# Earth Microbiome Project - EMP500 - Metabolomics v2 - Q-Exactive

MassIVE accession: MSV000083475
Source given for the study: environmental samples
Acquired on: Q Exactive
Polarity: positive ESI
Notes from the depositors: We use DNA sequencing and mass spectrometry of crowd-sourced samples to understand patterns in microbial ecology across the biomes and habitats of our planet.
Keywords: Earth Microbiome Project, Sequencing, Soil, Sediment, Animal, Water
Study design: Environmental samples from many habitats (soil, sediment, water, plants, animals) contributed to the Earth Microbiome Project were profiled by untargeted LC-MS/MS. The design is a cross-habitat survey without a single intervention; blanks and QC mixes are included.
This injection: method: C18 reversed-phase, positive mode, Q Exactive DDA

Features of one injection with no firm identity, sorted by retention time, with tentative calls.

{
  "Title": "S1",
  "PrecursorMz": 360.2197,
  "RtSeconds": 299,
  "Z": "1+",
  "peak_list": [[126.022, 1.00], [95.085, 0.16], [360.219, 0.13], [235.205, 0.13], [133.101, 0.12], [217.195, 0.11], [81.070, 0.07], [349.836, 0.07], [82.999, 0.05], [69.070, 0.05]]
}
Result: Main product ions: 235.205 C16H27O+, 217.195 C16H25+, 133.101 C10H13+, 126.022 C2H8NO3S+, 95.085 C7H11+, 81.070 C6H9+. C18H34NO4S+; most likely C18H33NO4S as [M+H]+. No structure assigned. Likely class: Fatty Acyls. Estimated probability 0.73.

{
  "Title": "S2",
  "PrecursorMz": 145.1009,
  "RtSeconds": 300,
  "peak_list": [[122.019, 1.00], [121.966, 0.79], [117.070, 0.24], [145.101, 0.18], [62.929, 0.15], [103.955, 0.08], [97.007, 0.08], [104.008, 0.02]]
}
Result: Losses from the precursor: C2H4 to 117.070. The ion is C11H13+. A better scan would help confirm this. Some main peaks are unassigned, so the spectrum may be mixed.

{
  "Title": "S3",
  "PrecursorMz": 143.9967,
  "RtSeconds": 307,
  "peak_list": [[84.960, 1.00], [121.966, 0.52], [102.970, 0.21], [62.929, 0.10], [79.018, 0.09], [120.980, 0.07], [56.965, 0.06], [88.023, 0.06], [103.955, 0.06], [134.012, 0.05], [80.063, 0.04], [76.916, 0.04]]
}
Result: Likely inorganic or metal-containing ion. Estimated probability 0.80.

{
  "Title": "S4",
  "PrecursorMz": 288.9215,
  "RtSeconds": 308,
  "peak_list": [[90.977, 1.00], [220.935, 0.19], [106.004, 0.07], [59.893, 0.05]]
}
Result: Likely inorganic or metal-containing ion. Estimated probability 0.65.

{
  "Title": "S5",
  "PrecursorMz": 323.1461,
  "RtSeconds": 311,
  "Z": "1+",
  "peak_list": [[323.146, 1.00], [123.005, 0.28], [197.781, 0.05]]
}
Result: Tentative composition C15H24NaO6+. A better scan would help confirm this. Estimated probability 0.83.
Chance of each structure for C15H24O6 [M+Na]+: 2-[2-(2-prop-2-enoyloxypropoxy)propoxy]propyl prop-2-enoate, C=CC(=O)OCC(C)OCC(C)OCC(C)OC(=O)C=C: 0.14; other: 0.86

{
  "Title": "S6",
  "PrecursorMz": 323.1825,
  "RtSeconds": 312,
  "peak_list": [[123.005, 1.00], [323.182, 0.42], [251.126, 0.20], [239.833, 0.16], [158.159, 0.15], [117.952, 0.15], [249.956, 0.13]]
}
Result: Tentative composition C16H28NaO5+. Estimated probability 0.71.

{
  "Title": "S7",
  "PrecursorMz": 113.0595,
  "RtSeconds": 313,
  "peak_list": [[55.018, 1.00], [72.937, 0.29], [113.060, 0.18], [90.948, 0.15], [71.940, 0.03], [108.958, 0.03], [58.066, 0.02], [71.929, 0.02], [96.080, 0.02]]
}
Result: The ion is C6H9O2+. A better scan would help confirm this. Estimated probability 0.97.
Chance of each structure for C6H10O3 [M+H-H2O]+: 2-hydroxypropyl prop-2-enoate, C=CC(=O)OCC(C)O: 0.08; 3-hydroxypropyl prop-2-enoate, C=CC(=O)OCCCO: 0.03; other: 0.89

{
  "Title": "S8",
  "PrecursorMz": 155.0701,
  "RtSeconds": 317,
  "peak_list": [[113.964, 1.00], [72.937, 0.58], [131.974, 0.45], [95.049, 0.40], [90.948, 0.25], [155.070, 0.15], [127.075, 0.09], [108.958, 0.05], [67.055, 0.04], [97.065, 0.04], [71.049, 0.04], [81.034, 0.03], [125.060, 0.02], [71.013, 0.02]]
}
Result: Losses from the precursor: C2H4O2 to 95.049. Fragments: 127.075 C7H11O2+, 97.065 C6H9O+, 95.049 C6H7O+, 67.055 C5H7+. The ion is C8H11O3+. Some main peaks are unassigned, so the spectrum may be mixed.

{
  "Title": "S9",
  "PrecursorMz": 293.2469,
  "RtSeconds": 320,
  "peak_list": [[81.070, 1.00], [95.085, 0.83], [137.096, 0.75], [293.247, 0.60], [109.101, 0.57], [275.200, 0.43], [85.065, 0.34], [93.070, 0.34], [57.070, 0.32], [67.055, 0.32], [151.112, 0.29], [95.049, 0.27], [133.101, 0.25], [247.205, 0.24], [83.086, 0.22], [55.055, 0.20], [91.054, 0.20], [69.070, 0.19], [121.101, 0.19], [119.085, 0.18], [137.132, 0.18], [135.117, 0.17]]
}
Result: Losses from the precursor: C2H6O to 247.205. Peaks explained: 137.096 C9H13O+, 109.101 C8H13+, 95.085 C7H11+, 93.070 C7H9+, 85.065 C5H9O+, 81.070 C6H9+. A weak lead: FA 18:3 methyl ester, C19H32O2, [M+H]+. Estimated probability 0.56.

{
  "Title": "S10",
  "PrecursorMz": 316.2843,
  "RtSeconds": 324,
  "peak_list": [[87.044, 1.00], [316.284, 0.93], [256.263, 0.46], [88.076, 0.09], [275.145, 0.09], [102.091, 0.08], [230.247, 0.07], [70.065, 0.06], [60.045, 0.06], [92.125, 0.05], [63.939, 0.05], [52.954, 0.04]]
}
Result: Losses from the precursor: C2H4O2 to 256.263. Assigned ions: 256.263 C16H34NO+, 87.044 C4H7O2+. [M+H]+ of C18H37NO3; a weak lead is 2-[dodecyl(2-hydroxyethyl)amino]ethyl acetate, CCCCCCCCCCCCN(CCO)CCOC(C)=O or something close to it. Estimated probability 0.51.
Chance of each structure for C18H37NO3 [M+H]+: 2-[dodecyl(2-hydroxyethyl)amino]ethyl acetate, CCCCCCCCCCCCN(CCO)CCOC(C)=O: 0.35; other: 0.65

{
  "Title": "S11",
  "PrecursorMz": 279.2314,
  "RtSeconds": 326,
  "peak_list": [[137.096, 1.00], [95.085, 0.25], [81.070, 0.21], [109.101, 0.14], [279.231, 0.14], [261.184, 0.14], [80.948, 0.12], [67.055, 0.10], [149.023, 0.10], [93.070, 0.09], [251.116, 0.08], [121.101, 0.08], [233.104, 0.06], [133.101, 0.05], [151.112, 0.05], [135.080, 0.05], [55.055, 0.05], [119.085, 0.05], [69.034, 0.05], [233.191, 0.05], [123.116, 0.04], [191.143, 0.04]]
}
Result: Peaks explained: 137.096 C9H13O+, 95.085 C7H11+. Tentative composition C18H31O2+. Estimated probability 0.75.

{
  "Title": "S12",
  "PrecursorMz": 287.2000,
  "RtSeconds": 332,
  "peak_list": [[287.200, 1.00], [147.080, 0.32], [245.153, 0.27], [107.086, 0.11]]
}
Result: Losses from the precursor: C3H6 to 245.153. C19H27O2+; most likely C19H26O2 as [M+H]+. No structure assigned. Estimated probability 0.73.
Chance of each structure for C19H26O2 [M+H]+: COc1c(C(C)C)ccc2c1CCC1C(=O)CCCC21C: 0.26; C=CC1(C)CC(=O)C2=C(C1)C(=O)CC1C2CCCC1(C)C: 0.08; Cc1cc2c(cc1O)CCC1C2CCC2(C)C(O)CCC12: 0.04; other: 0.62

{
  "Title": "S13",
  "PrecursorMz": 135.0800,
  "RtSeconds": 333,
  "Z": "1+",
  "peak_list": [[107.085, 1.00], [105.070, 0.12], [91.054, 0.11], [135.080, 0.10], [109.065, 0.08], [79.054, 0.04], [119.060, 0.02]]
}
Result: Losses from the precursor: CO to 107.085, CH2O to 105.070. Peaks explained: 109.065 C7H9O+, 107.085 C8H11+, 105.070 C8H9+, 91.054 C7H7+. C9H11O+; most likely C9H10O as [M+H]+. No structure assigned. Likely class: Benzene and substituted derivatives. Estimated probability 0.88.
Chance of each structure for C9H10O [M+H]+: 3,4-Dimethylbenzaldehyde, Cc1ccc(C=O)cc1C: 0.15; 2,4-Dimethylbenzaldehyde, Cc1ccc(C=O)c(C)c1: 0.07; 3,5-Dimethylbenzaldehyde, Cc1cc(C)cc(C=O)c1: 0.04; other: 0.74

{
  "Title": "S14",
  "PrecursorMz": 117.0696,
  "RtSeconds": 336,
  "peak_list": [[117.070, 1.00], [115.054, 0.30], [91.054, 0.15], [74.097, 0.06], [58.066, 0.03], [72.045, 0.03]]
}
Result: The ion is C9H9+.

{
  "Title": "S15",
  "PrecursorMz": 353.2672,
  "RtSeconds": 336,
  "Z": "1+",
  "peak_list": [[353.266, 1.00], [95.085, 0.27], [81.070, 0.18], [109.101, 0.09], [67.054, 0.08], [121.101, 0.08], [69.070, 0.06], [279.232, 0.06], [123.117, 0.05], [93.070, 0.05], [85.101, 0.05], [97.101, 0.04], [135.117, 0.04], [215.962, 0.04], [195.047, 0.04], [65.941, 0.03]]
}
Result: Tentative formulas, best first: C21H37O4+ (score 0.54, explains 86%). If right, neutral C21H36O4, [M+H]+. Assuming C21H37O4+: fragments: 95.085 C7H11+, 81.070 C6H9+. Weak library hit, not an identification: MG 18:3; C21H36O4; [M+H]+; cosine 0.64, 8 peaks.

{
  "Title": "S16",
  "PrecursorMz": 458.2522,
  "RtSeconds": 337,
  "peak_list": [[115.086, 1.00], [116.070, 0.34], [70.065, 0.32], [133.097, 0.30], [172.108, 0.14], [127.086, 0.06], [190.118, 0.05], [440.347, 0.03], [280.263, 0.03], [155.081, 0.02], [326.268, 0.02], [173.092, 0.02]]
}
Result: Low-mass fragments fit 172.108 C7H14N3O2+, 133.097 C5H13N2O2+, 116.070 C5H10NO2+, 115.086 C5H11N2O+, 70.065 C4H8N+.

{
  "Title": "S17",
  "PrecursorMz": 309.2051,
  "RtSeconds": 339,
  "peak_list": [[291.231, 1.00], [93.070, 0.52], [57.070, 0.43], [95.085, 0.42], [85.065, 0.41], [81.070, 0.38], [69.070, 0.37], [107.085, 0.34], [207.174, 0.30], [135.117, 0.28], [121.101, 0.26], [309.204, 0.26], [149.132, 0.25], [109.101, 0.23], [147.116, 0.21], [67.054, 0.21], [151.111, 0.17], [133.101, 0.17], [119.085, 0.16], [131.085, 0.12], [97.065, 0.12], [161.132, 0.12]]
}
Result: Main product ions: 95.085 C7H11+, 93.070 C7H9+, 85.065 C5H9O+, 81.070 C6H9+, 69.070 C5H9+, 57.070 C4H9+. Tentative composition C18H29O4+. Estimated probability 0.89.

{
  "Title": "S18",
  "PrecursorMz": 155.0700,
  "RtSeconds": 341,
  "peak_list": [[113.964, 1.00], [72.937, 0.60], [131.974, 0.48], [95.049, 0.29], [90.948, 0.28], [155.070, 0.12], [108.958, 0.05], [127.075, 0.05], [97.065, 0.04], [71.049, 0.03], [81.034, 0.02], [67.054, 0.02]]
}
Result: Losses from the precursor: C2H4O2 to 95.049. Fragments: 127.075 C7H11O2+, 97.065 C6H9O+, 95.049 C6H7O+. The ion is C8H11O3+. Some main peaks are unassigned, so the spectrum may be mixed.

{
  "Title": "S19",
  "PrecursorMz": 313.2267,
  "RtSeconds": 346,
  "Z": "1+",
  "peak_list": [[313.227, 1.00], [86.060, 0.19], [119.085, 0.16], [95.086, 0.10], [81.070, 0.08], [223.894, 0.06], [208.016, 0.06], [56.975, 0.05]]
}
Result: C20H29N2O+; most likely C20H28N2O as [M+H]+. No structure assigned. A better scan would help confirm this. Estimated probability 0.71.
Chance of each structure for C20H28N2O [M+H]+: CCCC12CN3CC(C)(CN(C1)C3c1ccc(CC)cc1)C2=O: 0.35; CCc1ccc(C2N3CC4(CC)CN2CC(CC)(C3)C4=O)cc1: 0.06; other: 0.59

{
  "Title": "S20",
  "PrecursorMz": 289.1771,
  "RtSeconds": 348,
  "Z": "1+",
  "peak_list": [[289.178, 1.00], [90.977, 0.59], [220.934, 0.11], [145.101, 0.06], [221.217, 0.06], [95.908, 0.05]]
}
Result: Tentative composition C16H26NaO3+. Another ion of the same compound would help confirm this.

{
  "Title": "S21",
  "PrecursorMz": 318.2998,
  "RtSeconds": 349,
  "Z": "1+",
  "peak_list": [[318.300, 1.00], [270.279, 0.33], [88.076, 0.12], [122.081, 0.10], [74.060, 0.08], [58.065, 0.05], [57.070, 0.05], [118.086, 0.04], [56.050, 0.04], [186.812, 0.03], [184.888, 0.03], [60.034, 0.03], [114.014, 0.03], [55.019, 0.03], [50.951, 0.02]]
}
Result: Main product ions: 270.279 C17H36NO+, 122.081 C4H12NO3+, 88.076 C4H10NO+, 74.060 C3H8NO+. [M+H]+ of C18H39NO3; a weak lead is N,N-bis(2-hydroxyethyl)tetradecan-1-amine oxide, CCCCCCCCCCCCCC[N+]([O-])(CCO)CCO or something close to it. Likely class: Organonitrogen compounds. Estimated probability 0.67.
Chance of each structure for C18H39NO3 [M+H]+: N,N-bis(2-hydroxyethyl)tetradecan-1-amine oxide, CCCCCCCCCCCCCC[N+]([O-])(CCO)CCO: 0.67; other: 0.33

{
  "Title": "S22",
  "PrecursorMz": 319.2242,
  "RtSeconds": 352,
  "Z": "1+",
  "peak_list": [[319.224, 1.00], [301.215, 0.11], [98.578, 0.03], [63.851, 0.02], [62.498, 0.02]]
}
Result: The ion is C18H32NaO3+. A better scan would help confirm this.
